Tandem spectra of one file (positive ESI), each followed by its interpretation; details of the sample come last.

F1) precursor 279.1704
++++ > 50 %: 120.0809 [C8H10N+ loss of C7H13NO3]. ++ 5–20 %: 133.0650 [C9H9O+ loss of C6H14N2O2] 121.0843 107.0491 [C7H7O+ loss of C8H16N2O2] 86.0964 [C5H12N+ loss of C10H11NO3] 84.0808 [C5H10N+ loss of C10H13NO3]. + ≤ 5 %: 279.1689 [C15H23N2O3+ precursor] 263.1057 239.1059 237.0906 233.1641 187.0755 [C12H11O2+ loss of C3H12N2O] 161.0596 153.0405 149.0233 145.0653 144.0805 137.1076 137.0597 132.1018 110.0714 95.0855 93.0698 81.0700 74.0714 72.0810 70.0653 69.0701.
Assignment: [M+H]+ of C15H22N2O3; a weak lead is H-Leu-Phe-OH, CC(C)CC(N)C(=O)NC(Cc1ccccc1)C(=O)O or something close to it. Class: Carboxylic acids and derivatives. Confidence 0.66. Observed at 2.9 min.
Structure candidates for C15H22N2O3 [M+H]+, most likely first: 0.30 H-Leu-Phe-OH, CC(C)CC(N)C(=O)NC(Cc1ccccc1)C(=O)O; 0.11 Phenylalanylisoleucine, CCC(C)C(NC(=O)C(N)Cc1ccccc1)C(=O)O; 0.08 H-Ile-Phe, CCC(C)C(N)C(=O)NC(Cc1ccccc1)C(=O)O; 0.03 H-Phe-Leu-OH, CC(C)CC(NC(=O)C(N)Cc1ccccc1)C(=O)O; 0.48 none of these

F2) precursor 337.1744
++++ > 50 %: 182.0813 [C9H12NO3+ loss of C8H13NO2] 164.0705 [C9H10NO2+ loss of C8H15NO3]. ++ 5–20 %: 227.0814 183.0849 165.0761 136.0758 [C8H10NO+] 124.0759 [C7H10NO+] 121.1013 [C9H13+] 120.0823 [C8H10N+] 95.0855 [C7H11+] 86.0964 [C5H12N+] 84.0809 [C5H10N+] 81.0699 [C6H9+] 72.0809 [C4H10N+] 70.0654 [C4H8N+]. + ≤ 5 %: 147.1184 133.1030 126.0931 123.1183 123.0454 111.0816 [C7H11O+] 110.0726 109.1023 [C8H13+] 109.0661 [C7H9O+] 105.0709 95.0501 93.0708 [C7H9+] 69.0708.
Assignment: Ion C17H25N2O5+, likely [M+H]+ of C17H24N2O5; structure open. Confidence 0.86. Observed at 2.9 min.

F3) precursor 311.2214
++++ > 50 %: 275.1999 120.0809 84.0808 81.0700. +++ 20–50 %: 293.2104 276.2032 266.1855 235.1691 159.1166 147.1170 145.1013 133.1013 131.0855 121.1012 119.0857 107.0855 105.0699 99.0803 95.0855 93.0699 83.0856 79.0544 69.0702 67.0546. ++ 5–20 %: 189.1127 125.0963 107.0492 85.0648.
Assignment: Losses from the precursor: H2O to 293.2104, 2 H2O to 275.1999. Fragments with one fitting formula: 147.1170 C11H15+, 133.1013 C10H13+, 121.1012 C9H13+, 120.0809 C8H10N+, 119.0857 C9H11+, 107.0855 C8H11+, 105.0699 C8H9+, 95.0855 C7H11+, 93.0699 C7H9+, 84.0808 C5H10N+, 83.0856 C6H11+, 81.0700 C6H9+, 79.0544 C6H7+, 69.0702 C5H9+, 67.0546 C5H7+. Often a marker: 120.0809 (phenylalanine immonium), 84.0808 (lysine or pipecolate immonium); isomers are possible. Observed at 2.9 min.

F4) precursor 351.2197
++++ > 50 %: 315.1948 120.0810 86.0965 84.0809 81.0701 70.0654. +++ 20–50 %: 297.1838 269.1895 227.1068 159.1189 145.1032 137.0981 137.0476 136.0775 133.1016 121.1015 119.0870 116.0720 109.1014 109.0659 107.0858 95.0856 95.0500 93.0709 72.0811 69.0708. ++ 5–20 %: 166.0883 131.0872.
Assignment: Fragments with one fitting formula: 133.1016 C10H13+, 121.1015 C9H13+, 120.0810 C8H10N+, 116.0720 C5H10NO2+, 109.1014 C8H13+, 109.0659 C7H9O+, 107.0858 C8H11+, 95.0856 C7H11+, 93.0709 C7H9+, 86.0965 C5H12N+, 84.0809 C5H10N+, 81.0701 C6H9+, 72.0811 C4H10N+, 70.0654 C4H8N+, 69.0708 C5H9+. Often a marker: 120.0810 (phenylalanine immonium), 86.0965 (leucine or isoleucine immonium), 84.0809 (lysine or pipecolate immonium); isomers are possible. Observed at 2.9 min.

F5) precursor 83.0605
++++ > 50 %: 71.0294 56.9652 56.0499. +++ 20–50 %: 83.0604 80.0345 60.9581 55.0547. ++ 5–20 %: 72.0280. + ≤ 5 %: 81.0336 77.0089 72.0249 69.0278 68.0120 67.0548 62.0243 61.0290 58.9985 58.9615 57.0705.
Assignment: The ion is C4H7N2+. This scan alone may not settle the call. Much of the strong signal is not assigned to this ion. Observed at 2.9 min.

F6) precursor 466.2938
++++ > 50 %: 156.0768 [C6H10N3O2+] 110.0714 [C5H8N3+]. +++ 20–50 %: 466.2920 [C24H40N3O6+ precursor] 86.0965 [C5H12N+]. ++ 5–20 %: 120.0809 [C8H10N+] 95.0604 [C5H7N2+] 84.0809 [C5H10N+] 72.0810 [C4H10N+] 70.0654 [C4H8N+]. + ≤ 5 %: 420.2861 157.0809 136.0759 133.0860 129.1026 126.0221 125.0962 116.0706 111.0744 107.0856 107.0491 97.1015 93.0699 91.0543 89.0597 84.0445 83.0604 81.0700 69.0702.
Assignment: Best ion formula, uncertain: C24H40N3O6+. Confidence 0.53. Observed at 2.9 min.

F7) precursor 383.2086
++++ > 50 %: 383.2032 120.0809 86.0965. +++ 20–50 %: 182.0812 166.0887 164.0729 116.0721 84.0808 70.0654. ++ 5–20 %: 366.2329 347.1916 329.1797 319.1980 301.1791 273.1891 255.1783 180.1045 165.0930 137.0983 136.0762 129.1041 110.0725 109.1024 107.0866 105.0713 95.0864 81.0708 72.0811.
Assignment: Losses from the precursor: 3 H2O to 329.1797. Fragments with one fitting formula: 120.0809 C8H10N+, 116.0721 C5H10NO2+, 109.1024 C8H13+, 107.0866 C8H11+, 95.0864 C7H11+, 86.0965 C5H12N+, 84.0808 C5H10N+, 81.0708 C6H9+, 72.0811 C4H10N+, 70.0654 C4H8N+. Often a marker: 120.0809 (phenylalanine immonium), 86.0965 (leucine or isoleucine immonium), 84.0808 (lysine or pipecolate immonium); isomers are possible. Observed at 3.0 min.

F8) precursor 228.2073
++++ > 50 %: 147.1169. +++ 20–50 %: 201.0664 183.1498 [C10H19N2O+ loss of C2H7N] 175.1117 165.1273 156.1383 [C9H18NO+ loss of C3H8N2] 123.1169 [C9H15+ loss of C3H11N3O] 84.0808 [C5H10N+ loss of C7H16N2O] 81.0700 [C6H9+ loss of C6H17N3O] 72.0811 [C4H10N+ loss of C8H16N2O]. ++ 5–20 %: 193.1228 186.1088 157.1012 133.1031 127.0338 121.1013 [C9H13+ loss of C3H13N3O] 119.0855 [C9H11+ loss of C3H15N3O] 107.0859 [C8H11+ loss of C4H15N3O] 105.0700 [C8H9+ loss of C4H17N3O] 97.0658 [C6H9O+ loss of C6H17N3] 95.0865 [C7H11+ loss of C5H15N3O] 93.0705 [C7H9+ loss of C5H17N3O] 91.0541 [C7H7+ loss of C5H19N3O] 86.0967 [C5H12N+ loss of C7H14N2O] 83.0863 [C6H11+ loss of C6H15N3O] 70.0659 [C4H8N+ loss of C8H18N2O] 69.0707 [C5H9+ loss of C7H17N3O] 67.0550 [C5H7+ loss of C7H19N3O].
Assignment: Best ion formula, uncertain: C12H26N3O+. This spectrum alone may not be enough to confirm it. Confidence 0.76. Observed at 3.0 min.

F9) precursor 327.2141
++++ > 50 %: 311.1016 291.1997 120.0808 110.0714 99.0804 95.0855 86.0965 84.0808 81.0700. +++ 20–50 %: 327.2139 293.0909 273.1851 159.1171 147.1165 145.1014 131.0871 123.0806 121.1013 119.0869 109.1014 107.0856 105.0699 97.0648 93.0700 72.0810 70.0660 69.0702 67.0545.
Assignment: Fragments with one fitting formula: 159.1171 C12H15+, 145.1014 C11H13+, 121.1013 C9H13+, 120.0808 C8H10N+, 109.1014 C8H13+, 107.0856 C8H11+, 105.0699 C8H9+, 95.0855 C7H11+, 93.0700 C7H9+, 86.0965 C5H12N+, 84.0808 C5H10N+, 81.0700 C6H9+, 72.0810 C4H10N+, 70.0660 C4H8N+, 69.0702 C5H9+, 67.0545 C5H7+. Often a marker: 120.0808 (phenylalanine immonium), 86.0965 (leucine or isoleucine immonium), 84.0808 (lysine or pipecolate immonium); isomers are possible. Observed at 3.0 min.

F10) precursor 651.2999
++++ > 50 %: 337.1175 120.0808 [C8H10N+] 89.0597 86.0964 [C5H12N+] 70.0654 [C4H8N+]. +++ 20–50 %: 478.1979 339.1320 338.1241 [C16H20NO7+] 166.0887 140.0709 [C7H10NO2+] 136.0760 [C8H10NO+] 133.0860 72.0810 [C4H10N+]. ++ 5–20 %: 619.2896 510.2355 385.1468 371.1672 340.1428 [C22H18N3O+] 313.1217 309.1288 297.1283 174.0572 148.0777 116.0707 [C5H10NO2+] 110.0725 87.0441 [C4H7O2+] 84.0817 [C5H10N+] 84.0452 [C4H6NO+].
Assignment: Ion C34H43N4O9+, likely [M+H]+ of C34H42N4O9; structure open. This scan alone may not settle the call. Confidence 0.75. Observed at 3.0 min.

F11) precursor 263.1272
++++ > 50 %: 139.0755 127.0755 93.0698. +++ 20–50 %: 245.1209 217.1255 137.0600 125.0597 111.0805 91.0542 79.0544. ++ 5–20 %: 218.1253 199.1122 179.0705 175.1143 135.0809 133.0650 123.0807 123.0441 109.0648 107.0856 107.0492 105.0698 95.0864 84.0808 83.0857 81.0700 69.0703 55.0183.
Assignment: Losses from the precursor: CH2O2 + H2O to 199.1122. Fragments with one fitting formula: 107.0856 C8H11+, 105.0698 C8H9+, 95.0864 C7H11+, 93.0698 C7H9+, 84.0808 C5H10N+, 83.0857 C6H11+, 81.0700 C6H9+, 79.0544 C6H7+, 69.0703 C5H9+, 55.0183 C3H3O+. Observed at 3.0 min.

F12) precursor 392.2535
++++ > 50 %: 149.0233 [C8H5O3+] 120.0808 [C8H10N+] 86.0964 [C5H12N+]. +++ 20–50 %: 233.1646 [C14H21N2O+ loss of C7H13NO3]. ++ 5–20 %: 261.1592 [C15H21N2O2+ loss of C6H13NO2] 245.1857 [C12H25N2O3+ loss of C9H9NO] 234.1680 227.1755 [C12H23N2O2+ loss of C9H11NO2] 199.1807 [C11H23N2O+ loss of C10H11NO3] 167.0337 [C8H7O4+] 150.0267 121.0843 84.0808 [C5H10N+] 72.0811 [C4H10N+] 71.0858 [C5H11+] 70.0653 [C4H8N+] 57.0703 [C4H9+]. + ≤ 5 %: 392.2518 [C21H34N3O4+ precursor] 262.1620 166.0862 132.1018 126.0218 121.1010 95.0854 93.0700 87.0997 84.0444 [C4H6NO+] 81.0699.
Assignment: [M+H]+ of C21H33N3O4; a weak lead is Leu-Phe-Ile, CCC(C)C(NC(=O)C(Cc1ccccc1)NC(=O)C(N)CC(C)C)C(=O)O or something close to it. Confidence 0.53. Observed at 3.0 min.
Structure candidates for C21H33N3O4 [M+H]+, most likely first: 0.09 Ile-Phe-Ile, CCC(C)C(N)C(=O)NC(Cc1ccccc1)C(=O)NC(C(=O)O)C(C)CC; 0.07 Leu-Phe-Ile, CCC(C)C(NC(=O)C(Cc1ccccc1)NC(=O)C(N)CC(C)C)C(=O)O; 0.05 Leu-Phe-Leu, CC(C)CC(N)C(=O)NC(Cc1ccccc1)C(=O)NC(CC(C)C)C(=O)O; 0.03 Ile-Phe-Leu, CCC(C)C(N)C(=O)NC(Cc1ccccc1)C(=O)NC(CC(C)C)C(=O)O; 0.76 none of these

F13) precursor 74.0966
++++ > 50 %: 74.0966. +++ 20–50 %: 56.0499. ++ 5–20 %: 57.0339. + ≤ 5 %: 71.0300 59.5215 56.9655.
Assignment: Best ion formula, uncertain: C4H12N+. This scan alone may not settle the call. Observed at 3.0 min.

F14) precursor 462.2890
++++ > 50 %: 150.0584 [C5H12NO2S+]. +++ 20–50 %: 133.0319 [C5H9O2S+] 104.0528 [C4H10NS+]. ++ 5–20 %: 151.0622 125.0962 [C8H13O+] 97.1011 [C7H13+] 86.0964 [C5H12N+] 56.0499 [C3H6N+]. + ≤ 5 %: 373.1287 277.2161 189.1121 [C9H17O4+] 180.1014 161.1323 152.0539 134.0359 120.0809 [C8H10N+] 107.0856 102.0549 [C4H8NO2+] 99.0803 95.0856 93.0698 84.0808 83.0856 81.0700 72.0809 71.0858 70.0654 61.0110.
Assignment: Best ion formula, uncertain: C23H44NO6S+. Confidence 0.72. Observed at 3.0 min.

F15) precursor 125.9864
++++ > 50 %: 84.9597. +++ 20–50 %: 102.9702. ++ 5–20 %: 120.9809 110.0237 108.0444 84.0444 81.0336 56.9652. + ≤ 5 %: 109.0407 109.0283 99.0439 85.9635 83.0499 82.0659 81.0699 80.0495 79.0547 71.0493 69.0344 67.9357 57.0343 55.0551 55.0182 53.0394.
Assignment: Likely calcium adduct ion: CaC3H4NO2+. Confidence 0.65. Observed at 3.0 min.

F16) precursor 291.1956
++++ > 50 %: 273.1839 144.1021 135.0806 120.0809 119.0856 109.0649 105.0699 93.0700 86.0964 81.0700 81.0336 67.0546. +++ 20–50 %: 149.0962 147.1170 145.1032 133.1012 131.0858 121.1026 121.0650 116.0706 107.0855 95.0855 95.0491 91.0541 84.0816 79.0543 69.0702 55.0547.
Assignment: Losses from the precursor: H2O to 273.1839. Fragments with one fitting formula: 147.1170 C11H15+, 133.1012 C10H13+, 131.0858 C10H11+, 121.1026 C9H13+, 119.0856 C9H11+, 107.0855 C8H11+, 105.0699 C8H9+, 95.0855 C7H11+, 93.0700 C7H9+, 86.0964 C5H12N+, 84.0816 C5H10N+, 81.0700 C6H9+, 79.0543 C6H7+, 69.0702 C5H9+, 67.0546 C5H7+, 55.0547 C4H7+. Often a marker: 86.0964 (leucine or isoleucine immonium), 84.0816 (lysine or pipecolate immonium); isomers are possible. Observed at 3.0 min.

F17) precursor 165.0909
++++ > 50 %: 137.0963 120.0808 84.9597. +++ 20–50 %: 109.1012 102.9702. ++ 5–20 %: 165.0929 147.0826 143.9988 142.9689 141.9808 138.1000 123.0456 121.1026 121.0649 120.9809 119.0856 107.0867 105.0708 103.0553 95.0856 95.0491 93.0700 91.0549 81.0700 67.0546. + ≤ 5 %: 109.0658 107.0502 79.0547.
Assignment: Losses from the precursor: CO to 137.0963, CH2O2 to 119.0856. Fragments with one fitting formula: 121.1026 C9H13+, 120.0808 C8H10N+, 119.0856 C9H11+, 109.1012 C8H13+, 107.0867 C8H11+, 105.0708 C8H9+, 103.0553 C8H7+, 95.0856 C7H11+, 93.0700 C7H9+, 91.0549 C7H7+, 81.0700 C6H9+, 67.0546 C5H7+. Often a marker: 120.0808 (phenylalanine immonium); isomers are possible. Observed at 3.0 min.

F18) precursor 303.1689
++++ > 50 %: 180.1020 [C10H14NO2+ loss of C7H9NO]. +++ 20–50 %: 124.0758 [C7H10NO+ loss of C10H13NO2]. ++ 5–20 %: 181.1054. + ≤ 5 %: 138.0914 125.0807 120.0808 119.0868 110.0611 109.1015 96.0807 95.0855 95.0493 93.0708 86.0964 84.0808 81.0700 70.0659.
Assignment: Best ion formula, uncertain: C17H23N2O3+. Confidence 0.53. Observed at 3.0 min.

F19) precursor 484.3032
++++ > 50 %: 484.3020 [C24H42N3O7+ precursor]. +++ 20–50 %: 156.0768 [C6H10N3O2+] 110.0713 [C5H8N3+] 86.0974 [C5H12N+]. ++ 5–20 %: 467.2929 466.2929 [C24H40N3O6+ loss of H2O] 438.2969 [C23H40N3O5+ loss of CH2O2] 420.2849 [C23H38N3O4+ loss of CH2O2 + H2O] 140.0685 120.0809 [C8H10N+] 116.0722 [C5H10NO2+] 95.0604 [C5H7N2+] 89.0596 84.0808 [C5H10N+] 72.0817 [C4H10N+] 70.0654 [C4H8N+]. + ≤ 5 %: 439.3041 345.1509 180.1046 177.0551 [C10H9O3+] 133.0876 112.0883 109.1026 [C8H13+] 107.0868 [C8H11+] 95.0501 [C6H7O+] 93.0709 [C7H9+] 81.0709 [C6H9+] 69.0708 [C5H9+].
Assignment: Best ion formula, uncertain: C24H42N3O7+. Class: Carboxylic acids and derivatives. This scan alone may not settle the call. Confidence 0.74. Observed at 3.0 min.

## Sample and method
Species: Mus musculus
Instrument: Q-Exactive
Study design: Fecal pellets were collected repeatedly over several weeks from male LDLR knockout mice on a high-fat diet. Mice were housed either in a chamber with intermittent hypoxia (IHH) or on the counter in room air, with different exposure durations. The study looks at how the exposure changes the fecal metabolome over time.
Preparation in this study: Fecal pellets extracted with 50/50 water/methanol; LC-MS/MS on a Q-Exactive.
Time: collection 1
Extract: 50/50 water/methanol
Medium: high-fat diet
Genotype: LDLR knockout
Treatment: intermittent hypoxia (IHH)
Setting: In chamber
Material: feces
Dose: 4 weeks
Cage: 10
Latitude and longitude as deposited: 32.84 N, 117.26 W
Data set: Mouse Fecal Metabolites
